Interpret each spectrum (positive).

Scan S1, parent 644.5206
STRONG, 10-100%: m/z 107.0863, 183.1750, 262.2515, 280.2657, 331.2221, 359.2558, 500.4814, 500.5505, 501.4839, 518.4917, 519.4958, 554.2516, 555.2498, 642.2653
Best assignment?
By mass alone: 107.0863 C8H11+. Formula: undetermined. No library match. RT 452 s.

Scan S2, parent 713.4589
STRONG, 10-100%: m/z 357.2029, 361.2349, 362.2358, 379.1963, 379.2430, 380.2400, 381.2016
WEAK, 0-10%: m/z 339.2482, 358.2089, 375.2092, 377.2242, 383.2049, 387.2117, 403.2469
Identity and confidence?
Tentative composition C40H66NaO9+. Estimated probability 0.60. RT 343 s.
Fragment ions: m/z 387.2117 C30H27+; m/z 379.2430 C29H31+; m/z 379.1963 C17H31O9+; m/z 361.2349 C20H34NaO4+; m/z 357.2029 C20H30NaO4+

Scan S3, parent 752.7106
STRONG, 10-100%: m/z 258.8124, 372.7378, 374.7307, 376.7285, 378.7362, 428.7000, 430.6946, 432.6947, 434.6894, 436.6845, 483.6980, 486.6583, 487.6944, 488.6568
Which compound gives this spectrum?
Tentative composition C47H94NO5+. Some main peaks are unassigned, so the spectrum may be mixed. RT 613 s.

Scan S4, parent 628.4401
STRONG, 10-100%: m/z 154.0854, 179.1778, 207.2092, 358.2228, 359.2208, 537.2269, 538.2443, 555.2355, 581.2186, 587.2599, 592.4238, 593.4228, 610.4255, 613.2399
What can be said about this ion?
Tentative composition C34H62NO9+. RT 476 s.

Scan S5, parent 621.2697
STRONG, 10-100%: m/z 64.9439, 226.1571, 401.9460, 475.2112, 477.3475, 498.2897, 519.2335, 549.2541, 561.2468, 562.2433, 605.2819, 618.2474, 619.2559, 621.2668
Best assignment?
Neutral losses: C6H10O4 to 475.2112. Formula: undetermined. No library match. RT 494 s.

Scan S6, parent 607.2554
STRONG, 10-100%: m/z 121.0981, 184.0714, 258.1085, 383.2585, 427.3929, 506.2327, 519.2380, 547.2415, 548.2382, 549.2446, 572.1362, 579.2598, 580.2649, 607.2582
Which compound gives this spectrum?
Neutral losses: CO to 579.2598. Formula: undetermined. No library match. RT 450 s.

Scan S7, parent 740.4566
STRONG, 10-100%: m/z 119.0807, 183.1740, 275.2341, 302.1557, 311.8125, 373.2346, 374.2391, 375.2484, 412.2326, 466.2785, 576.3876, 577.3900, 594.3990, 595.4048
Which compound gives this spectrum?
Neutral losses: C6H10O4 to 594.3990. By mass alone: 119.0807 C4H11N2O2+. Formula: undetermined. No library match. RT 404 s.

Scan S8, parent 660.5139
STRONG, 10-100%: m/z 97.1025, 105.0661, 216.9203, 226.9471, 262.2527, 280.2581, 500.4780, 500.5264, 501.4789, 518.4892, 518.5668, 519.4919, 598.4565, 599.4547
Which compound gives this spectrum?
By mass alone: 105.0661 C3H9N2O2+. Formula: undetermined. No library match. RT 791 s.

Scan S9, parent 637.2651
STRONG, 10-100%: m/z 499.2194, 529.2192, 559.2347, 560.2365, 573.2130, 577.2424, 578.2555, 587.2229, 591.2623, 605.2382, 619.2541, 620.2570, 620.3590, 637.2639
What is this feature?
Tentative composition C36H37N4O7+. Likely class: Tetrapyrroles and derivatives. Estimated probability 0.79. RT 473 s.
Fragment ions: m/z 637.2639 C36H37N4O7+ (precursor); m/z 619.2541 C36H35N4O6+ (H2O lost); m/z 605.2382 C35H33N4O6+ (CH4O lost); m/z 591.2623 C35H35N4O5+ (CH2O2 lost); m/z 577.2424 C34H33N4O5+ (C2H4O2 lost); m/z 573.2130 C34H29N4O5+ (C2H8O2 lost); m/z 559.2347 C34H31N4O4+ (C2H6O3 lost); m/z 529.2192 C30H31N3O6+•; m/z 499.2194 C25H31N4O7+ (C11H6 lost)

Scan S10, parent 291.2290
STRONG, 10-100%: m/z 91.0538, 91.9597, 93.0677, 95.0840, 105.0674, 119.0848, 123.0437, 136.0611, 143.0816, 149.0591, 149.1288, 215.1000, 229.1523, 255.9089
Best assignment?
By mass alone: 91.0538 C7H7+. Commonly read as 91.0538 (benzyl or tropylium), though other structures fit. Formula: undetermined. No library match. RT 115 s.

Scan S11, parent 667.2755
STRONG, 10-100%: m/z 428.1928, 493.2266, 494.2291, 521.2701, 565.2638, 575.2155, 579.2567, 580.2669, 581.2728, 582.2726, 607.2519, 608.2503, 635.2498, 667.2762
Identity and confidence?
Likely formula C37H38N4O8 ([M+H]+, ion C37H39N4O8+). A better scan would help confirm this. Estimated probability 0.76. RT 495 s.
Fragment ions: m/z 667.2762 C37H39N4O8+ (precursor); m/z 635.2498 C36H35N4O7+ (CH4O lost); m/z 608.2503 C36H36N2O7+•; m/z 607.2519 C35H35N4O6+ (C2H4O2 lost); m/z 582.2726 C35H38N2O6+•; m/z 494.2291 C27H32N3O6+ (C10H7NO2 lost); m/z 493.2266 C35H29N2O+ (C2H10N2O7 lost); m/z 428.1928 C23H28N2O6+•

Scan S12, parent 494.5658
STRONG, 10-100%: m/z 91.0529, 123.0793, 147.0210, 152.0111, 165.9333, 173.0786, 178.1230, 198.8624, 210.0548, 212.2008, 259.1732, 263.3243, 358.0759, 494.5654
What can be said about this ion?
Tentative composition C34H72N+. A better scan would help confirm this. Some main peaks are unassigned, so the spectrum may be mixed. RT 589 s.

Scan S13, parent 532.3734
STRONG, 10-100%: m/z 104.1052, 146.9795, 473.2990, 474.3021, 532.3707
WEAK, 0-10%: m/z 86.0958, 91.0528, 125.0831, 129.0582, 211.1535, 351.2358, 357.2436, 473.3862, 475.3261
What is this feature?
Tentatively the lipid LPC O-18:0 (C26H56NO6P, [M+Na]+). Estimated probability 0.58. RT 441 s.
Fragment ions: m/z 532.3707 C26H56NNaO6P+ (precursor); m/z 473.2990 C23H47NaO6P+ (C3H9N lost); m/z 86.0958 C5H12N+

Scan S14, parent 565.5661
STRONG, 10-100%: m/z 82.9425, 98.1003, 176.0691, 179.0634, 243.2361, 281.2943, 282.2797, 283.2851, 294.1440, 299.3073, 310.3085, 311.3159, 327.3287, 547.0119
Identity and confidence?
Tentative composition C36H73N2O2+. RT 627 s.

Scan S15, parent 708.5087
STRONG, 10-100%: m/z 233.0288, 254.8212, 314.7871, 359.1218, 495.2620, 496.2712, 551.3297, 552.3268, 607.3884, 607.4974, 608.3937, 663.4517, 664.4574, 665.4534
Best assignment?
Neutral losses: C2H7N to 663.4517. Formula: undetermined. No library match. RT 667 s.

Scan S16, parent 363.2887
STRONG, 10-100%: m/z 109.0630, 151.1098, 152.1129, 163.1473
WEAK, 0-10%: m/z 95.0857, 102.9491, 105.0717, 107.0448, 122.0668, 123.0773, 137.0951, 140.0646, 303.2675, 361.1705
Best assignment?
Tentative composition C23H39O3+. Some main peaks are unassigned, so the spectrum may be mixed. RT 533 s.

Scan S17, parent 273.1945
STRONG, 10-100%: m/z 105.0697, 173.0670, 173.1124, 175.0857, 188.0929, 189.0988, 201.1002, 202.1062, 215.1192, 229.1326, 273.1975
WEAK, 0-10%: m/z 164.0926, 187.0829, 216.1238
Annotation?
By mass alone: 105.0697 C8H9+. Formula: undetermined. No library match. RT 296 s.

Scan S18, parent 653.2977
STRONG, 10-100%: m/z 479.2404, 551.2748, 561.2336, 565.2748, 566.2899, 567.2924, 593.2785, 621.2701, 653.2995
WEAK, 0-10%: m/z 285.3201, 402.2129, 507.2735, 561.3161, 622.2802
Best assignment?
Likely formula C37H40N4O7 ([M+H]+, ion C37H41N4O7+). Likely class: Tetrapyrroles and derivatives. A better scan would help confirm this. Estimated probability 0.85. RT 525 s.
Possible structures for C37H40N4O7 [M+H]+ (probability): C=Cc1c(C)c2cc3nc(c4c5nc(cc6[nH]c(cc1[nH]2)c(C)c6CC)C(C)=C5C(=O)OC4(OC)C(=O)OC)C(CCC(=O)OC)C3C 0.12; C=Cc1c(C)c2cc3nc(c(C(=O)C(=O)OC)c4nc(cc5[nH]c(cc1[nH]2)c(C)c5CC)C(C)=C4C(=O)OC)C(CCC(=O)OC)C3C (in silico) 0.04; something else 0.84
Fragment ions: m/z 653.2995 C37H41N4O7+ (precursor); m/z 621.2701 C36H37N4O6+ (CH4O lost); m/z 593.2785 C35H37N4O5+ (C2H4O2 lost); m/z 566.2899 C36H40NO5+ (CHN3O2 lost); m/z 561.2336 C30H33N4O7+ (C7H8 lost)

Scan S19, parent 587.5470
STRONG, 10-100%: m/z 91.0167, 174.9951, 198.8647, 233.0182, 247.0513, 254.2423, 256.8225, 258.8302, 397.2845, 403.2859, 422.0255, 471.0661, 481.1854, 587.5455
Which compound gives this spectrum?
The ion is C36H72N2NaO2+. This ion alone may not settle the call. Some main peaks are unassigned, so the spectrum may be mixed. RT 629 s.

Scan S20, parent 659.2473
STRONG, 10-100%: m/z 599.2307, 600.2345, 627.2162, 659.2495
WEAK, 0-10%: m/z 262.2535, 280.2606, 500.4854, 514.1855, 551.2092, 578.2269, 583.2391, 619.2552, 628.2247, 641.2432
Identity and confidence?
Tentative composition C36H36N4NaO7+. This ion alone may not settle the call. RT 475 s.

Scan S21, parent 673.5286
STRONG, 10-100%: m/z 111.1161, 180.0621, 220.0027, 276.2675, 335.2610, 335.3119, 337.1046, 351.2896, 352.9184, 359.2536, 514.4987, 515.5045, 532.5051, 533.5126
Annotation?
By mass alone: 111.1161 C8H15+. Formula: undetermined. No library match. RT 452 s.

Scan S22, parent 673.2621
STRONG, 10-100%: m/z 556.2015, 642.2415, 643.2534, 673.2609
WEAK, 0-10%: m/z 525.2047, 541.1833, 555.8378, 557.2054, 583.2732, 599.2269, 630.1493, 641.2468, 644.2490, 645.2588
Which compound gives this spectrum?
Neutral losses: CH2O to 643.2534. Tentative formulas, best first: C40H35F2N4O4+ (87% of fragment height); C37H36F3N4O5+ (87% of fragment height). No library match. RT 494 s.

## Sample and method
Organism listed for the study: Porites
Acquired on: maXis
Study design: Metabolomics of coral and algal interface samples, with Porites coral listed as the organism. Blanks and pooled QC runs are included.
Method: maXis QTOF
Data set: Coral Interface Metabolomics
